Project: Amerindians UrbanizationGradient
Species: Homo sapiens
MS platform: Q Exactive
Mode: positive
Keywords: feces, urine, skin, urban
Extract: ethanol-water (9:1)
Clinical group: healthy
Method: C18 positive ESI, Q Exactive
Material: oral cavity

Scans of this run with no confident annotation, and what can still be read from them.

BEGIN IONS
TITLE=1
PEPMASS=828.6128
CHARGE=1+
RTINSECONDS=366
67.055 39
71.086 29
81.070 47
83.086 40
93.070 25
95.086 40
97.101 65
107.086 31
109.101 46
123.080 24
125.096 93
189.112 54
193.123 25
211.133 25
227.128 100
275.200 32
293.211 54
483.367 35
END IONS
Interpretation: Fragments with one fitting formula: 109.101 C8H13+, 107.086 C8H11+, 97.101 C7H13+, 95.086 C7H11+, 93.070 C7H9+, 83.086 C6H11+, 81.070 C6H9+, 71.086 C5H11+, 67.055 C5H7+.

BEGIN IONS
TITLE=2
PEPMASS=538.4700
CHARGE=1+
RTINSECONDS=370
57.070 18 C4H9+
59.050 50 C3H7O+
69.070 9 C5H9+
71.086 23 C5H11+
81.070 16 C6H9+
83.086 9 C6H11+
85.101 11 C6H13+
87.044 20 C4H7O2+
89.060 19
93.070 7 C7H9+
95.049 10 C6H7O+
95.086 14 C7H11+
99.044 8 C5H7O2+
103.075 100 C5H11O2+
107.085 7 C8H11+
109.101 9 C8H13+
147.102 25 C7H15O3+
282.278 11
END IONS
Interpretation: C29H64NO7+; most likely C29H60O7 as [M+NH4]+. No structure assigned. This scan alone may not settle the call. (p = 0.79).
Ranked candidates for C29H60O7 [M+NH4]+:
- 0.23 CCCCCCCCCCCCCCCOCC(C)OCC(C)OCCOCCOCCOCCO
- 0.05 CCCCCCCCCCCCCCOCC(C)OCC(C)OCC(C)OCCOCCOCCO
- 0.03 CCCCCCCCCCCCCOCC(C)OCC(C)OCC(C)OCC(C)OCCOCCO
- 0.69 none of these

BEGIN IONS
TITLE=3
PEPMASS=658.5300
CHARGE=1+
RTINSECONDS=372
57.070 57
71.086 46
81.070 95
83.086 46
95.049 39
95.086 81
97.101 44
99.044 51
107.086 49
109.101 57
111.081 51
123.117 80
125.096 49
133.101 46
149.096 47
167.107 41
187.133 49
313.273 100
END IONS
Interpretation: Fragments with one fitting formula: 149.096 C10H13O+, 123.117 C9H15+, 111.081 C7H11O+, 109.101 C8H13+, 107.086 C8H11+, 99.044 C5H7O2+, 97.101 C7H13+, 95.086 C7H11+, 95.049 C6H7O+, 83.086 C6H11+, 81.070 C6H9+, 71.086 C5H11+, 57.070 C4H9+.

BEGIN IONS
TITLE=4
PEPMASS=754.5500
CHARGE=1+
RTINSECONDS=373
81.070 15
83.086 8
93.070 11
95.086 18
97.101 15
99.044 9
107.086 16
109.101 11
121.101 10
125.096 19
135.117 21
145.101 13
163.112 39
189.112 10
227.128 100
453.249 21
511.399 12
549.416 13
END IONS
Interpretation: Candidate ion formulas, none certain: C39H82NO8P2+ (score 0.24, explains 100%). Fragments with one fitting formula: 163.112 C11H15O+, 145.101 C11H13+, 135.117 C10H15+, 109.101 C8H13+, 107.086 C8H11+, 99.044 C5H7O2+, 97.101 C7H13+, 95.086 C7H11+, 93.070 C7H9+, 83.086 C6H11+, 81.070 C6H9+.

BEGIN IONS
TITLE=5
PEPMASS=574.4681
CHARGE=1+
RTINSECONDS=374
57.071 22 C4H9+
67.055 12 C5H7+
71.086 22 C5H11+
81.070 22 C6H9+
83.086 21 C6H11+
85.101 12 C6H13+
95.086 21 C7H11+
97.101 38 C7H13+
99.044 12 C5H7O2+
109.101 16 C8H13+
125.096 46
189.112 42 C9H17O4+
227.128 100 C12H19O4+
245.138 51 C12H21O5+
317.172 55
318.176 21
369.337 44 C23H45O3+
539.431 58 C32H59O6+ (H2O + NH3 lost)
END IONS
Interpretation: Tentative composition C32H64NO7+.

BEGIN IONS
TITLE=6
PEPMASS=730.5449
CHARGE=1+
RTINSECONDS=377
57.070 23 C4H9+
59.050 25 C3H7O+
71.086 21 C5H11+
73.029 16 C3H5O2+
81.070 32 C6H9+
83.086 21 C6H11+
87.044 100 C4H7O2+
95.086 34 C7H11+
97.101 50 C7H13+
107.085 17 C8H11+
109.101 19 C8H13+
111.081 15 C7H11O+
125.096 72
189.112 55 C9H17O4+
227.128 94 C12H19O4+
397.222 45 C21H33O7+
415.233 35 C21H35O8+
525.415 28 C31H57O6+
END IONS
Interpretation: Tentative composition C40H76NO10+. (p = 0.63)

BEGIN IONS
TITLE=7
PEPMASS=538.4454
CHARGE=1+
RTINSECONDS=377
55.055 18 C4H7+
57.070 14 C4H9+
81.070 23 C6H9+
83.086 14 C6H11+
85.065 28 C5H9O+
95.086 21 C7H11+
99.044 100 C5H7O2+
101.060 41 C5H9O2+
105.070 13 C8H9+
113.060 35 C6H9O2+
129.055 15 C6H9O3+
133.101 47
147.117 20 C11H15+
151.112 15 C10H15O+
175.112 55 C12H15O+
193.122 79 C12H17O2+
211.133 86 C12H19O3+
282.278 25 C18H36NO+
END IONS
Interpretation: Tentative composition C32H60NO5+. (p = 0.86)

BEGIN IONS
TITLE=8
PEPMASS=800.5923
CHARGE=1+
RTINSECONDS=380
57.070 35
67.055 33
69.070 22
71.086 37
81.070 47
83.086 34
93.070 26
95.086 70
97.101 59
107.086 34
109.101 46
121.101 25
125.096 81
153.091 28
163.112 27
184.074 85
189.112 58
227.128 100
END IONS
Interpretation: Fragments with one fitting formula: 109.101 C8H13+, 107.086 C8H11+, 97.101 C7H13+, 95.086 C7H11+, 93.070 C7H9+, 83.086 C6H11+, 81.070 C6H9+, 71.086 C5H11+, 69.070 C5H9+, 67.055 C5H7+, 57.070 C4H9+.

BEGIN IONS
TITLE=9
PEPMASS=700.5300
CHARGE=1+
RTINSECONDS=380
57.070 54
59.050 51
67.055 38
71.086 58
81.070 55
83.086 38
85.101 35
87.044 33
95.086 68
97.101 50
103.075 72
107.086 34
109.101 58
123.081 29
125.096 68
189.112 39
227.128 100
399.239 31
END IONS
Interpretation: Candidate ion formulas, none certain: C46H70NO4+ (score 0.42, explains 96%); C39H75NO7P+ (score 0.20, explains 100%). Fragments with one fitting formula: 109.101 C8H13+, 107.086 C8H11+, 103.075 C5H11O2+, 97.101 C7H13+, 95.086 C7H11+, 87.044 C4H7O2+, 85.101 C6H13+, 83.086 C6H11+, 81.070 C6H9+, 71.086 C5H11+, 67.055 C5H7+, 59.050 C3H7O+, 57.070 C4H9+.

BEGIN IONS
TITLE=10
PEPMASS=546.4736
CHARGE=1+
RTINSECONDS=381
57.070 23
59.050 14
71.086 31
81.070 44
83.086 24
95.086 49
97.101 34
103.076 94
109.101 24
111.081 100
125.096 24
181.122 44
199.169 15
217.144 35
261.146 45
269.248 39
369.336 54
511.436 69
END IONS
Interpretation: Candidate ion formulas, none certain: C31H64NO6+ (score 0.80, explains 94%). Assuming C31H64NO6+: fragment formulas: 511.436 C31H59O5+, 369.336 C23H45O3+, 269.248 C17H33O2+, 217.144 C11H21O4+, 199.169 C12H23O2+, 181.122 C11H17O2+, 111.081 C7H11O+, 109.101 C8H13+, 103.076 C5H11O2+, 97.101 C7H13+, 95.086 C7H11+, 83.086 C6H11+, 81.070 C6H9+, 71.086 C5H11+, 59.050 C3H7O+, 57.070 C4H9+. Precursor loses H2O + NH3 to 511.436.

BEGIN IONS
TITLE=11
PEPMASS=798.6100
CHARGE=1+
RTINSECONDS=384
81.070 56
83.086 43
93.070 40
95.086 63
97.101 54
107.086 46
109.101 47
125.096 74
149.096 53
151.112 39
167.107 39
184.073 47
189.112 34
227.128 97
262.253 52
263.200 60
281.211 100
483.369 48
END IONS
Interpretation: Fragments with one fitting formula: 151.112 C10H15O+, 149.096 C10H13O+, 109.101 C8H13+, 107.086 C8H11+, 97.101 C7H13+, 95.086 C7H11+, 93.070 C7H9+, 83.086 C6H11+, 81.070 C6H9+.

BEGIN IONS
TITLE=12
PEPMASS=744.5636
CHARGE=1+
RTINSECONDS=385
55.055 11 C4H7+
57.070 10 C4H9+
67.055 9 C5H7+
81.070 12 C6H9+
83.086 14 C6H11+
95.086 10 C7H11+
97.101 43 C7H13+
107.086 12 C8H11+
125.096 65
153.091 10 C9H13O2+
171.102 11 C9H15O3+
184.073 10
189.112 56 C9H17O4+
227.128 100 C12H19O4+
245.138 9 C12H21O5+
397.222 37 C21H33O7+
415.233 24 C21H35O8+
539.430 20 C32H59O6+
END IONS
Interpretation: Tentative composition C41H78NO10+.

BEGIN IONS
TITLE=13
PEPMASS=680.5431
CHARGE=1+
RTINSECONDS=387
57.070 57 C4H9+
81.070 100 C6H9+
93.070 60 C7H9+
95.086 68 C7H11+
107.085 78 C8H11+
109.101 67 C8H13+
119.086 49 C9H11+
121.101 50
127.075 66 C7H11O2+
133.101 70
149.096 50 C10H13O+
151.112 69 C10H15O+
153.091 56 C9H13O2+
167.106 56 C10H15O2+
183.102 81 C10H15O3+
209.117 47 C12H17O3+
262.253 64 C18H32N+
361.238 67 C22H33O4+
END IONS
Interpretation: Tentative composition C40H74NO7+. Another ion of the same compound would help confirm this. (p = 0.77)

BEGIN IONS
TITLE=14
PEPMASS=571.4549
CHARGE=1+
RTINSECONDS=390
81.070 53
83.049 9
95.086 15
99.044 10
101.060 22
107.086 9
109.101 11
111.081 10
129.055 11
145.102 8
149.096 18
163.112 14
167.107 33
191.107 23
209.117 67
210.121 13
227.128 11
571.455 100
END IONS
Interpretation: Candidate ion formulas, none certain: C33H63O7+ (score 0.42, explains 95%). Fragments with one fitting formula: 163.112 C11H15O+, 149.096 C10H13O+, 145.102 C11H13+, 111.081 C7H11O+, 109.101 C8H13+, 107.086 C8H11+, 101.060 C5H9O2+, 99.044 C5H7O2+, 95.086 C7H11+, 83.049 C5H7O+, 81.070 C6H9+.

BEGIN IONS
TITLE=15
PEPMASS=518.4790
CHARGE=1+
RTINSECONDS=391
57.070 11 C4H9+
69.070 5 C5H9+
71.086 8 C5H11+
81.070 9 C6H9+
83.086 6 C6H11+
85.101 6 C6H13+
87.044 13 C4H7O2+
89.060 6
95.086 12 C7H11+
97.101 5 C7H13+
107.071 6 C4H11O3+
109.101 6 C8H13+
121.101 8
135.117 4 C10H15+
237.221 15 C16H29O+
255.232 100 C16H31O2+
265.252 9 C18H33O+
283.263 54 C18H35O2+
END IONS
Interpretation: Tentative composition C30H64NO5+. (p = 0.59)
